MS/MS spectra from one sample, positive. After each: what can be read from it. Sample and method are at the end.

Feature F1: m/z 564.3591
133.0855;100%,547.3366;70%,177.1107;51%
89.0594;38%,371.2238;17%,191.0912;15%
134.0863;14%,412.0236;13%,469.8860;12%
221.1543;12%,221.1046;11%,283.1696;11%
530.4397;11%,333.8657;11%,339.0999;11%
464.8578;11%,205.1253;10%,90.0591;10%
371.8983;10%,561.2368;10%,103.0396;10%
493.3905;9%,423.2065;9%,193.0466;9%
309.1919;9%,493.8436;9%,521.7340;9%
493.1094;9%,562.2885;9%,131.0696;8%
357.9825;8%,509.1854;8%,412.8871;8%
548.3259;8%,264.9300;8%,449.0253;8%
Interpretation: Small ions: 133.0855 C6H13O3+, 89.0594 C4H9O2+. Commonly read as 133.0855 (polyethylene glycol unit), 89.0594 (polyethylene glycol unit), though other structures fit. Retention time: 1.8 min.

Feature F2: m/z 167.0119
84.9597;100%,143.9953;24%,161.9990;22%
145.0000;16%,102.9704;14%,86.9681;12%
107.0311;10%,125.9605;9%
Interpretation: Reads as inorganic or metal-containing ion. Retention time: 1.8 min.

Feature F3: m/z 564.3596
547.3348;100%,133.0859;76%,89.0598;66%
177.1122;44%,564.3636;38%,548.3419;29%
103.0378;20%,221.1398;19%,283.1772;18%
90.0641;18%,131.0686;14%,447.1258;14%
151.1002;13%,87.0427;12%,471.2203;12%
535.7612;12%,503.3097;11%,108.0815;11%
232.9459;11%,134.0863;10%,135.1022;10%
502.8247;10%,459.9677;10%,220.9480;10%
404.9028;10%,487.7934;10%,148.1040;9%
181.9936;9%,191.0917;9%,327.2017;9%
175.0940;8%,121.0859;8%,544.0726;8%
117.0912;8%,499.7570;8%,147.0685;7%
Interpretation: Ion formula C24H54NO13+; adduct and structure open. A better scan would help confirm this. Retention time: 1.8 min.

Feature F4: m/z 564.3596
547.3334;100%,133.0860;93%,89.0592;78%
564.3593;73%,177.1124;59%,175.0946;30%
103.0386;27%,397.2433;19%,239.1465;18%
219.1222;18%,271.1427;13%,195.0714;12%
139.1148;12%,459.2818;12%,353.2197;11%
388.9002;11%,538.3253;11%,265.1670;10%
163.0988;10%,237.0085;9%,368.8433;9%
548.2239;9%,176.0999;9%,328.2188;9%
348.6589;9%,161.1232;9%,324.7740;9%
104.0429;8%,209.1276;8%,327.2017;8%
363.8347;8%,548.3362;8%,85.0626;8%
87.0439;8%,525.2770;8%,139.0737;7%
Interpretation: Ion formula C24H54NO13+; adduct and structure open. Retention time: 1.9 min.

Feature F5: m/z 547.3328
89.0595;100% (C4H9O2+),133.0858;90% (C6H13O3+),177.1127;59%
547.3323;18% (C24H51O13+ (precursor)),175.0951;9% (C8H15O4+),87.0447;7%
134.0893;7%,107.0712;6%,221.1394;6%
131.0677;6%,265.1623;5% (C12H25O6+),178.1211;4%
353.2193;4%,415.2518;3%,90.0648;3%
503.3083;3%,117.0952;3%,239.1546;2%
283.1804;2%,161.1211;2%,285.1779;2%
482.2492;2%,534.1289;2%,309.1929;2%
311.2910;2%,187.0059;2%,137.0109;2%
323.0634;1%,128.8995;1%,223.1424;1%
327.2050;1%,219.1263;1%,427.9357;1%
139.0109;1%,237.1277;1%,138.1337;1%
Interpretation: Likely dodecaethylene glycol, OCCOCCOCCOCCOCCOCCOCCOCCOCCOCCOCCOCCO (C24H50O13, [M+H]+). A better scan would help confirm this. Retention time: 1.9 min.
Chance of each structure for C24H50O13 [M+H]+: dodecaethylene glycol, OCCOCCOCCOCCOCCOCCOCCOCCOCCOCCOCCOCCO, p=77%; OCCOCCOCCOCCOCCOCCCCOCCOCCOCCOCCOCCOO, p=6%; not listed, p=17%

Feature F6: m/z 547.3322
89.0594;100% (C4H9O2+),133.0857;75% (C6H13O3+),177.1113;32% (C8H17O4+)
547.3328;15% (C24H51O13+ (precursor)),134.0902;9%,175.0936;7%
221.1403;7%,87.0439;6% (C4H7O2+),131.0690;6% (C6H11O3+)
178.1151;5%,459.2745;5%,265.1623;4%
90.0643;4%,283.1730;3%,239.1511;3%
503.3003;2%,107.0714;2%,219.1233;2%
431.2173;2%,327.2067;2%,161.1152;2%
309.1981;2%,135.0990;1%,203.2268;1%
175.9891;1%,222.1391;1%,135.0832;1%
91.0732;1%,468.9081;1%,529.3091;1%
449.4353;1%,163.0778;1%,169.0869;1%
402.8460;1%
Interpretation: [M+H]+ of C24H50O13; best candidate, uncertain: dodecaethylene glycol, OCCOCCOCCOCCOCCOCCOCCOCCOCCOCCOCCOCCO. Likely class: Organooxygen compounds. Retention time: 1.9 min.
Chance of each structure for C24H50O13 [M+H]+: dodecaethylene glycol, OCCOCCOCCOCCOCCOCCOCCOCCOCCOCCOCCOCCO, p=70%; not listed, p=30%

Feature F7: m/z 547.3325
133.0859;100% (C6H13O3+),89.0597;89% (C4H9O2+),177.1116;56% (C8H17O4+)
547.3346;17% (C24H51O13+ (precursor)),221.1392;11%,87.0431;8% (C4H7O2+)
134.0908;6%,175.0947;6%,131.0721;5%
178.1170;4%,107.0696;3%,265.1653;3%
327.1964;2%,283.1751;2%,132.1086;2%
151.0952;2%,304.8608;2%,274.8468;2%
459.2902;2%,113.0570;2%,482.3145;2%
135.1017;2%,464.7418;2%,415.2426;2%
504.3332;2%,90.0687;2%,353.2158;2%
268.8161;2%,115.0794;2%,178.0804;2%
117.0909;1%,198.0579;1%,371.2168;1%
530.6487;1%,237.1273;1%,130.0818;1%
Interpretation: [M+H]+ of C24H50O13; best candidate, uncertain: dodecaethylene glycol, OCCOCCOCCOCCOCCOCCOCCOCCOCCOCCOCCOCCO. Likely class: Organooxygen compounds. Retention time: 2.0 min.
Chance of each structure for C24H50O13 [M+H]+: dodecaethylene glycol, OCCOCCOCCOCCOCCOCCOCCOCCOCCOCCOCCOCCO, p=69%; not listed, p=31%

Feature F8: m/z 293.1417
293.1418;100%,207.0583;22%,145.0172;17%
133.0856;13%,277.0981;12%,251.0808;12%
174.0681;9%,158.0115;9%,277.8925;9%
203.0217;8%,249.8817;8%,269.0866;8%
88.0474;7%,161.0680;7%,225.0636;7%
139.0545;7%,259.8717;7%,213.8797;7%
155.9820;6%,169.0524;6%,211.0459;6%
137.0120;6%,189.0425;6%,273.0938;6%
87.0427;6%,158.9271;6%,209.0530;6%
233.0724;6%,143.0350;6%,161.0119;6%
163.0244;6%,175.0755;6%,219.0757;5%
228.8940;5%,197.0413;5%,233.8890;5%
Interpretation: Small ions: 133.0856 C6H13O3+, 87.0427 C4H7O2+. Commonly read as 133.0856 (polyethylene glycol unit), though other structures fit. Retention time: 2.0 min.

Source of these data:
Organism: Homo sapiens
Acquired on: maXis
Preparation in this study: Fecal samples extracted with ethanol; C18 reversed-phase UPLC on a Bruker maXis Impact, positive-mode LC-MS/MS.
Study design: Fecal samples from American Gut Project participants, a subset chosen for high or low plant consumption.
Sample: extract: ethanol; material: feces; method: C18 RP-UPLC, Bruker maXis Impact, positive mode
Data set: AGP high/low plant consumption subset
